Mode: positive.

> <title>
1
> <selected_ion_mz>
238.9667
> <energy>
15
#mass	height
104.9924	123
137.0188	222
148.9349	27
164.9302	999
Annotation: Reads as inorganic or metal-containing ion. Observed at 11.2 min.

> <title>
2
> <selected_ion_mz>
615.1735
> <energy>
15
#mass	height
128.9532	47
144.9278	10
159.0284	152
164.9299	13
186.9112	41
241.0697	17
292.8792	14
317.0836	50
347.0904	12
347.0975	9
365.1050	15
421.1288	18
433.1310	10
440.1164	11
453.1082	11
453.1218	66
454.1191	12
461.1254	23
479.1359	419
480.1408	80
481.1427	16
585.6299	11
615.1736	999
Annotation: Tentative composition C22H32N4NaO15+. Observed at 11.4 min.
Annotated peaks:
  615.1736 C22H32N4NaO15+ precursor
  421.1288 C12H25N2O14+

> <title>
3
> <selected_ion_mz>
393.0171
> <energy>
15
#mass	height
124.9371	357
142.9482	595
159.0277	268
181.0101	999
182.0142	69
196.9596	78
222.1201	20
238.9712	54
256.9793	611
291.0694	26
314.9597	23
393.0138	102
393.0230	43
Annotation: No annotation. Observed at 11.6 min.

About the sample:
Mass spectrometer: Waters SYNAPT G2-S
